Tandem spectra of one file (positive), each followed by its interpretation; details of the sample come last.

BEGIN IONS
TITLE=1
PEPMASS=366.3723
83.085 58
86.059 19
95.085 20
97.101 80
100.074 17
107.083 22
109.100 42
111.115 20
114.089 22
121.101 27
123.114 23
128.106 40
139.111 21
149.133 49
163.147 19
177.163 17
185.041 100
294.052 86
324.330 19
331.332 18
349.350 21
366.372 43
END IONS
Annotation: Tentative composition C24H48NO+. This scan alone may not settle the call. Elutes at 11.0 min.

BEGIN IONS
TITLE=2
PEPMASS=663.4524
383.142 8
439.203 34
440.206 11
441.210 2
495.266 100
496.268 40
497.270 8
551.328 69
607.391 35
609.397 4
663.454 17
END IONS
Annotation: Tentative composition C42H64O4P+. Another ion of the same compound would help confirm this. Elutes at 11.0 min.

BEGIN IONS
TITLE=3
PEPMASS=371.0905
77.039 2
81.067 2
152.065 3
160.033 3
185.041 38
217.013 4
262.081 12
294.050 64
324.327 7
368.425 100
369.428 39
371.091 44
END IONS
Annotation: Tentative composition C24H19S2+. Elutes at 11.4 min.

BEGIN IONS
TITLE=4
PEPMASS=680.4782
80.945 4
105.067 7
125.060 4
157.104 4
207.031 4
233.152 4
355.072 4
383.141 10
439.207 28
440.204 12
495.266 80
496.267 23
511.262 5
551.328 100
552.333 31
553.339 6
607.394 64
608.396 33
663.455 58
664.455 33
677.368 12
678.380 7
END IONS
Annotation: Tentative composition C42H67NO4P+. This scan alone may not settle the call. Elutes at 11.4 min.

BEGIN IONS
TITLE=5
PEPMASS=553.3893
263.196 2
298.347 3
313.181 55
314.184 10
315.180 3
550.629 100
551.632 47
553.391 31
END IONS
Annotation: Tentative composition C30H58NaO5S+. Much of the strong signal is not assigned to this ion. Elutes at 11.2 min.

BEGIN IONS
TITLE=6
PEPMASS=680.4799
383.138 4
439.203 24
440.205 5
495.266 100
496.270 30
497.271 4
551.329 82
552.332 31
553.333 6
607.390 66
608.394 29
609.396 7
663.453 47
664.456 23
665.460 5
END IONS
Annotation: Tentative composition C42H67NO4P+. Elutes at 11.1 min.

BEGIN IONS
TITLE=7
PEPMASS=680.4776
341.016 3
383.142 6
439.203 21
440.207 5
495.265 94 C30H40O4P+
496.269 33
551.327 100 C34H48O4P+
552.331 41
553.335 6
607.390 76 C38H56O4P+ (C4H11N lost)
608.392 34
663.454 51
664.455 30 C42H65O4P+•
665.452 5
677.370 4
END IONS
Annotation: Likely Tris(2,4-di-tert-butylphenyl)phosphate, CC(C)(C)c1ccc(OP(=O)(Oc2ccc(C(C)(C)C)cc2C(C)(C)C)Oc2ccc(C(C)(C)C)cc2C(C)(C)C)c(C(C)(C)C)c1 (C42H63O4P, [M+NH4]+). Likely class: Organic phosphoric acids and derivatives. (p = 0.80). Elutes at 11.0 min.
Candidates for C42H63O4P [M+NH4]+, with the chance of each: Tris(2,4-di-tert-butylphenyl)phosphate, CC(C)(C)c1ccc(OP(=O)(Oc2ccc(C(C)(C)C)cc2C(C)(C)C)Oc2ccc(C(C)(C)C)cc2C(C)(C)C)c(C(C)(C)C)c1 (0.80); not listed (0.20)

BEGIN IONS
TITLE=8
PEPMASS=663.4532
102.131 7
125.131 4
166.122 4
232.129 5
311.296 4
335.249 4
383.135 8
439.203 38
440.215 9
481.298 4
495.264 100 C30H40O4P+
497.281 6 C30H42O4P+
527.813 5
551.326 41 C34H48O4P+
552.331 29 C34H49O4P+•
567.284 5
607.391 39 C38H56O4P+ (C4H8 lost)
609.382 12
613.554 4
659.966 6
661.632 6
663.456 31 precursor
END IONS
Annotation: Tentative composition C42H64O4P+. Another ion of the same compound would help confirm this. (p = 0.81). Elutes at 11.4 min.

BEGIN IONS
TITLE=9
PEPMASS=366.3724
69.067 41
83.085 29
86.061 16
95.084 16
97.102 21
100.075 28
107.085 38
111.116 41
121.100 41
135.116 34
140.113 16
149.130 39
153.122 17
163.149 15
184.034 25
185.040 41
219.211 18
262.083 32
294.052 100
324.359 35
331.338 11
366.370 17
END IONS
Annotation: Tentative composition C24H48NO+. Elutes at 11.0 min.

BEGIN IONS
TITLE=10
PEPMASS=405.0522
185.042 39 C12H9S+
217.996 2
219.002 25 C12H8ClS+
221.001 10
250.977 5
252.974 2
260.058 2
261.072 9 C18H13S+
264.069 3
283.262 3
294.052 2
296.044 7
298.036 4
328.014 91 C18H13ClS2+•
330.012 34
403.227 2
405.053 100 precursor
END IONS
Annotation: C24H18ClS2+; most likely C24H18ClS2 as [M]+. No structure assigned. (p = 0.89). Elutes at 11.0 min.
Candidates for C24H18ClS2 [M]+, with the chance of each: Clc1ccc(Sc2ccc([S+](c3ccccc3)c3ccccc3)cc2)cc1 (in silico) (0.18); (4-chlorophenyl)-phenyl-(4-phenylsulfanylphenyl)sulfanium, Clc1ccc([S+](c2ccccc2)c2ccc(Sc3ccccc3)cc2)cc1 (0.08); not listed (0.74)

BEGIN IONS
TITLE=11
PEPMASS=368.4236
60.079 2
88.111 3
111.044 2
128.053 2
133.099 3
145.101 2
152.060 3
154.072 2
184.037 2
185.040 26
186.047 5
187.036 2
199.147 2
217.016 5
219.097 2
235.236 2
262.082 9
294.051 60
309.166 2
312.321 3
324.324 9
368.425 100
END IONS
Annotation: Tentative composition C25H54N+. This scan alone may not settle the call. Elutes at 11.4 min.

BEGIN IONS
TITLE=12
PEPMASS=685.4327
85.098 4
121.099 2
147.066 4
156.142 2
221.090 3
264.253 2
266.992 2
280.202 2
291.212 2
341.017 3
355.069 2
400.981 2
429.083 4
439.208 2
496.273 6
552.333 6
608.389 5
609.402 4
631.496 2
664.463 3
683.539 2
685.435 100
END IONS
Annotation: Tentative composition C42H63NaO4P+. Another ion of the same compound would help confirm this. Elutes at 11.4 min.

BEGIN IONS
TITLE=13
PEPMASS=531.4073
73.026 12
91.054 4
97.099 7
104.999 100 C3H5O2S+
106.996 7
111.115 4
123.009 4
177.113 3
195.029 4
282.280 3
289.790 5
318.793 12
345.208 12 C18H33O4S+
363.791 7
379.788 4
397.795 4
408.787 5
453.790 6
484.303 4
489.442 4
529.550 3
531.401 9 precursor
END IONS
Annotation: [M+H]+ of C30H58O5S; probably CCCCCCCCCCCCOC(=O)CCSCCC(=O)OCCCCCCC(O)CCCCC or a near isomer. Likely class: Carboxylic acids and derivatives. (p = 0.76). Elutes at 11.2 min.
Candidates for C30H58O5S [M+H]+, with the chance of each: Didodecyl 3,3'-sulphinylbispropionate, CCCCCCCCCCCCOC(=O)CC[S+]([O-])CCC(=O)OCCCCCCCCCCCC (0.30); CCCCCCCCCCCCOC(=O)CCSCCC(=O)OCCCCCCC(O)CCCCC (0.05); not listed (0.65)

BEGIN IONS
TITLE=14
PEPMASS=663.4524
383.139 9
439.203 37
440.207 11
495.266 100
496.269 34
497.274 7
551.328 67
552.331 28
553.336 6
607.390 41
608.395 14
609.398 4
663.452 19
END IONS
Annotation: The ion is C42H64O4P+. Elutes at 11.1 min.

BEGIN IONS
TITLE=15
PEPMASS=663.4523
87.041 4
96.926 4
107.965 4
133.089 5
147.117 4
181.080 4
283.264 10
311.291 5
359.315 4
383.139 17 C22H24O4P+
439.202 42 C26H32O4P+
440.209 14 C26H33O4P+•
495.264 100 C30H40O4P+
537.304 5
551.333 51
552.334 17
607.384 47 C38H56O4P+ (C4H8 lost)
609.409 4
622.027 7
661.352 7
661.492 9
663.459 30
END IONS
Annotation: Tentative composition C42H64O4P+. Another ion of the same compound would help confirm this. (p = 0.77). Elutes at 11.3 min.

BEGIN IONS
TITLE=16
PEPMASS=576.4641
71.085 15 C5H11+
85.100 24 C6H13+
104.999 100 C3H5O2S+
123.011 37 C3H7O3S+
133.086 10
269.247 11
273.190 16
282.281 21
307.214 7
324.284 9
325.289 11 C21H41S+
337.365 8
345.209 26
346.211 17
364.199 8
522.389 9
531.404 16 C30H59O5S+ (C2H7N lost)
537.308 17
538.305 11
539.434 8
573.516 17
574.533 10
END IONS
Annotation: Tentative composition C32H66NO5S+. (p = 0.66). Elutes at 11.3 min.

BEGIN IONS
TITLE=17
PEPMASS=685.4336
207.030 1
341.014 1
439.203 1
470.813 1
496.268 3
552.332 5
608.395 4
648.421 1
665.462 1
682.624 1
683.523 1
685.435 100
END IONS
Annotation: Tentative composition C42H63NaO4P+. Another ion of the same compound would help confirm this. Elutes at 11.0 min.

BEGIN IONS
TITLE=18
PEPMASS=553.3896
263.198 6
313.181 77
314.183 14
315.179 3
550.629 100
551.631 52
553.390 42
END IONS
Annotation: Tentative composition C30H58NaO5S+. Much of the strong signal is not assigned to this ion. Elutes at 11.2 min.

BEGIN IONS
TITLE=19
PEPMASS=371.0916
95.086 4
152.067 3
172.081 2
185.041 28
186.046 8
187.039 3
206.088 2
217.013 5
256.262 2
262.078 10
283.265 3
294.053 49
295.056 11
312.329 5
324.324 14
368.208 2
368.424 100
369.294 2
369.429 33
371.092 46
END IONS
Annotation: Tentative composition C24H19S2+. Much of the strong signal is not assigned to this ion. Elutes at 11.3 min.

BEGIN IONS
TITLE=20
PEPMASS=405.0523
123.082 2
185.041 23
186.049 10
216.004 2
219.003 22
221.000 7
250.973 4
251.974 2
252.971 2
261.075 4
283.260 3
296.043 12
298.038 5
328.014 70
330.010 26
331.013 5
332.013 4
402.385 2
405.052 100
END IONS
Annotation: C24H18ClS2+; most likely C24H18ClS2 as [M]+. No structure assigned. Elutes at 10.9 min.

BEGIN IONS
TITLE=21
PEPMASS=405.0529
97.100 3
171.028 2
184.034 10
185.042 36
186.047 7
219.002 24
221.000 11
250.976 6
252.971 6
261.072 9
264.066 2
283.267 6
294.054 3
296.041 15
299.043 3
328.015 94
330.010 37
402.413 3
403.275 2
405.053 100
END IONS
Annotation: C24H18ClS2+; most likely C24H18ClS2 as [M]+. No structure assigned. Elutes at 11.3 min.

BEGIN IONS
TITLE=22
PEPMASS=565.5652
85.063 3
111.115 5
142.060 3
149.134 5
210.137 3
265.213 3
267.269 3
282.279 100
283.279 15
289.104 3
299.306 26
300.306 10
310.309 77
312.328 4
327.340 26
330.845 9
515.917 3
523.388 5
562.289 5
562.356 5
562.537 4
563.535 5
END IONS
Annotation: The ion is C36H73N2O2+. This scan alone may not settle the call. Elutes at 11.0 min.

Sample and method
MS platform: impact
This injection: time: 72 h; run type: medium control; medium: SCFM1 with 0.5% porcine gastric mucin
Dataset: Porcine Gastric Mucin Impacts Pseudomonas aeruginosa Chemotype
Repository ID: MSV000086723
